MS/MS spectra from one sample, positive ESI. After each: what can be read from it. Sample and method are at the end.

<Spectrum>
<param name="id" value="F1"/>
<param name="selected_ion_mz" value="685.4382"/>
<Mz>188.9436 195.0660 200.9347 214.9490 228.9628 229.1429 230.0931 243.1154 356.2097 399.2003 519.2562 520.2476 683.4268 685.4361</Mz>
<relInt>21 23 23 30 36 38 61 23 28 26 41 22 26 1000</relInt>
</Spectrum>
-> The ion is C42H63NaO4P+. This ion alone may not settle the call. Elutes at 6.4 min.

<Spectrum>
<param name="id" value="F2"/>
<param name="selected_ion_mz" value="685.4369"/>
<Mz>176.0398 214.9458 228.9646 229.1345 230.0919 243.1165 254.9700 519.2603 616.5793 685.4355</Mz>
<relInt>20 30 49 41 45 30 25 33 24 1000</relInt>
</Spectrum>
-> The ion is C42H63NaO4P+. This ion alone may not settle the call. Elutes at 6.5 min.

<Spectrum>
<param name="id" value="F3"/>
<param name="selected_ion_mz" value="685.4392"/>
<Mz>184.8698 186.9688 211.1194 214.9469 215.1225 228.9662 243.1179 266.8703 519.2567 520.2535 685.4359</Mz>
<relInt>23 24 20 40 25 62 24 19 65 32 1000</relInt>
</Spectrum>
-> Best ion formula, uncertain: C42H63NaO4P+. This ion alone may not settle the call. Elutes at 6.5 min.

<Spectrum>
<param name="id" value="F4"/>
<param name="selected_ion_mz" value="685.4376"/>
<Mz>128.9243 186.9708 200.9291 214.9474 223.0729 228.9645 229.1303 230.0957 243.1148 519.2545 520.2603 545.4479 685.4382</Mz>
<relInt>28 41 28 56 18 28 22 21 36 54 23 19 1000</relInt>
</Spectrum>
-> Best ion formula, uncertain: C42H63NaO4P+. This ion alone may not settle the call. Elutes at 6.5 min.

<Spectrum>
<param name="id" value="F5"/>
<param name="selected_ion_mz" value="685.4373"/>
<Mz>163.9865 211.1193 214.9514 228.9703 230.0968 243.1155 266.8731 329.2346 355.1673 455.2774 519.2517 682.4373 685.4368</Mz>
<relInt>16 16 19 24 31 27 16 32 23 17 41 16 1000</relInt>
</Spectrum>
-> Best ion formula, uncertain: C42H63NaO4P+. This ion alone may not settle the call. Elutes at 6.5 min.

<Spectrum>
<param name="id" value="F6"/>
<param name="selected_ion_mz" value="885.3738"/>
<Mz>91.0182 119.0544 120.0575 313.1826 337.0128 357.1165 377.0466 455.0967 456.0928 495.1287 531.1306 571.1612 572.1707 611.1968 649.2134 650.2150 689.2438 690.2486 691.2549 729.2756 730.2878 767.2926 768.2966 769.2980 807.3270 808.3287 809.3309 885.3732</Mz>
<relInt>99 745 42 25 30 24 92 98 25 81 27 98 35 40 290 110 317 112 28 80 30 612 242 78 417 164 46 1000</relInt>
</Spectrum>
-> Best ion formula, uncertain: C42H61O20+. This ion alone may not settle the call. Elutes at 6.6 min.
Peaks:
  885.3732 precursor
  807.3270 C36H55O20+ (C6H6 lost)
  767.2926 C40H47O15+ (C2H14O5 lost)
  649.2134 C31H37O15+
  611.1968 C28H35O15+
  455.0967 C23H19O10+

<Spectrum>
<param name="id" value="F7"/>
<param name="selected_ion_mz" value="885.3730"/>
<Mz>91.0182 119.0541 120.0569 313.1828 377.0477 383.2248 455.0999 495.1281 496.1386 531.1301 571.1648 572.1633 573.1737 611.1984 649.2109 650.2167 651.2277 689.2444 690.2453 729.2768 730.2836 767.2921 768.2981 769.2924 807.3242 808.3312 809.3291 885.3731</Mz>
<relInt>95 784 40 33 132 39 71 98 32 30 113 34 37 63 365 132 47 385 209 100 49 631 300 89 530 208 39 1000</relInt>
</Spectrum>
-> Best ion formula, uncertain: C42H61O20+. This ion alone may not settle the call. Elutes at 6.6 min.
Peaks:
  885.3731 precursor
  807.3242 C36H55O20+ (C6H6 lost)
  769.2924 C36H49O18+ (C6H12O2 lost)
  767.2921 C40H47O15+ (C2H14O5 lost)
  651.2277 C31H39O15+
  649.2109 C31H37O15+
  611.1984 C28H35O15+
  571.1648 C25H31O15+

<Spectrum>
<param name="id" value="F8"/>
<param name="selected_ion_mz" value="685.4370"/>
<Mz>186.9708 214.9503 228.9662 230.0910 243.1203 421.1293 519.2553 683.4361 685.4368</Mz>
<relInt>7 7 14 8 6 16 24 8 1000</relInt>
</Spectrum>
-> Best ion formula, uncertain: C42H63NaO4P+. This ion alone may not settle the call. Elutes at 6.8 min.

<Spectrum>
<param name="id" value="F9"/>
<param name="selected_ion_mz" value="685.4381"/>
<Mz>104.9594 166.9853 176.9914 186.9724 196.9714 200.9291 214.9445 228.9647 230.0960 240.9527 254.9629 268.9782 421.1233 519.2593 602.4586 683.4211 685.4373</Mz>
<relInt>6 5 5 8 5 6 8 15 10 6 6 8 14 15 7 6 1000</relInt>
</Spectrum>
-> Best ion formula, uncertain: C42H63NaO4P+. This ion alone may not settle the call. Elutes at 6.9 min.

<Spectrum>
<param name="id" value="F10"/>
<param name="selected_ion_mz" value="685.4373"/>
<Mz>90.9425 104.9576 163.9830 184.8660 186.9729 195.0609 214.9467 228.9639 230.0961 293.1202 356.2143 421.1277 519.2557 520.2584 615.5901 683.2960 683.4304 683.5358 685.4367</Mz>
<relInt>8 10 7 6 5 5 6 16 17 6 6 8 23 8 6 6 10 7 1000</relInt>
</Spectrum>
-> Best ion formula, uncertain: C42H63NaO4P+. This ion alone may not settle the call. Elutes at 6.9 min.

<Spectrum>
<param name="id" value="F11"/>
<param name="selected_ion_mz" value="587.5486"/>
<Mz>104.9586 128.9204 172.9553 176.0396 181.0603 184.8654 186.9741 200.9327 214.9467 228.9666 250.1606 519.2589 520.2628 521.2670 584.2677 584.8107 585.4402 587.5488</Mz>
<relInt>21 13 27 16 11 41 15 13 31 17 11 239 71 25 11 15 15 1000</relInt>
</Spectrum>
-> Reads as inorganic or metal-containing ion. A better scan would help confirm this. Elutes at 7.0 min.

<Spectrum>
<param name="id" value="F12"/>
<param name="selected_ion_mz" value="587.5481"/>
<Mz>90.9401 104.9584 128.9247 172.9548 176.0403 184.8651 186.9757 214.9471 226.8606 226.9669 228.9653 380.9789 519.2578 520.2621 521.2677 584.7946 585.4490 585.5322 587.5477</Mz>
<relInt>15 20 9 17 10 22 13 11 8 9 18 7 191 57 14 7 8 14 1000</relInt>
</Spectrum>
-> Reads as inorganic or metal-containing ion. A better scan would help confirm this. Elutes at 7.0 min.

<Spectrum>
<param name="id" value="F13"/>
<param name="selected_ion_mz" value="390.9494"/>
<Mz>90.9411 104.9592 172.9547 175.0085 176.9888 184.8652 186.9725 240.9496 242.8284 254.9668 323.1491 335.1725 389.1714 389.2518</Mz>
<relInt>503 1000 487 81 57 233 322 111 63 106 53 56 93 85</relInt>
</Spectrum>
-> Reads as inorganic or metal-containing ion. Elutes at 7.1 min.

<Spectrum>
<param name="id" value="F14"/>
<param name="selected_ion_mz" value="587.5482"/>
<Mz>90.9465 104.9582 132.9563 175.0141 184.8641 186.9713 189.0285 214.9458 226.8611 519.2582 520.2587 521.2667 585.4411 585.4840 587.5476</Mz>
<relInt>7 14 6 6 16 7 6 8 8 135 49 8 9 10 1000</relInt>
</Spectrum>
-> Reads as inorganic or metal-containing ion. A better scan would help confirm this. Elutes at 7.1 min.

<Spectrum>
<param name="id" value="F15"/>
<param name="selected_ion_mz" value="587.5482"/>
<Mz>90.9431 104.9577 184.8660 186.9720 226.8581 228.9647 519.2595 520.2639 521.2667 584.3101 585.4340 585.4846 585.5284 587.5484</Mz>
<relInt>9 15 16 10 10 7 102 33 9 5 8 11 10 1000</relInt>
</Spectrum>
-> Reads as inorganic or metal-containing ion. A better scan would help confirm this. Elutes at 7.1 min.

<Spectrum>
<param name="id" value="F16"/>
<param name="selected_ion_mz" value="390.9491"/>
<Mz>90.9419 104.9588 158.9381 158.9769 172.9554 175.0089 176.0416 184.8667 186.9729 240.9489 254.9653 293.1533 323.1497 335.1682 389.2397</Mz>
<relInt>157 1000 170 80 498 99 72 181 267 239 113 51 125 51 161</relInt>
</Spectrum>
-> Reads as inorganic or metal-containing ion. Elutes at 7.3 min.

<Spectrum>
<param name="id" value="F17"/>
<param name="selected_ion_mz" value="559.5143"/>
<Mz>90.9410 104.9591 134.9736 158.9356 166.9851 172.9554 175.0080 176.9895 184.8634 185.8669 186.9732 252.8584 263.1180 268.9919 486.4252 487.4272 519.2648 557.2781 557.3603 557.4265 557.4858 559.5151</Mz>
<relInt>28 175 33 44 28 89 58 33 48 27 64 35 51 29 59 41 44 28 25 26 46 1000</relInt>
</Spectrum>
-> Reads as inorganic or metal-containing ion. A better scan would help confirm this. Elutes at 7.7 min.

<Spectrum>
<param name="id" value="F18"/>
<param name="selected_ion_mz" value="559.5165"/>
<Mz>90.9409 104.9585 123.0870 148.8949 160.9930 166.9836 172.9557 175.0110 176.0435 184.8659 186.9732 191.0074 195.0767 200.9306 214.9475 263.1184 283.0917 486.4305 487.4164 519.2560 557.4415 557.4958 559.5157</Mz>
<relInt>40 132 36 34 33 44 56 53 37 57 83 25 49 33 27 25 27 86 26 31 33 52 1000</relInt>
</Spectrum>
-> Reads as inorganic or metal-containing ion. A better scan would help confirm this. Elutes at 7.8 min.

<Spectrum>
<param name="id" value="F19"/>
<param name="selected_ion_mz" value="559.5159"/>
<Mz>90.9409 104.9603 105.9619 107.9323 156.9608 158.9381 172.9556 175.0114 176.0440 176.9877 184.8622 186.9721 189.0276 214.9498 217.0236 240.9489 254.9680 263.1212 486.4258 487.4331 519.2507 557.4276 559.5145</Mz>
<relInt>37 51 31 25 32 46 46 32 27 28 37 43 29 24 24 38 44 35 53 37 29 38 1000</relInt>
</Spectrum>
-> Reads as inorganic or metal-containing ion. Elutes at 7.8 min.

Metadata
Organism or sample type: Paenibacillus
Acquired on: impact HD
Study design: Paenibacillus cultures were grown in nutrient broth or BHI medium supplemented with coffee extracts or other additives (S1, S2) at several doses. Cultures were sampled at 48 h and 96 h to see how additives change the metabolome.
This injection: time: 48 h; medium: BHI; treatment: coffee extract; material: bacterial culture extract
Study: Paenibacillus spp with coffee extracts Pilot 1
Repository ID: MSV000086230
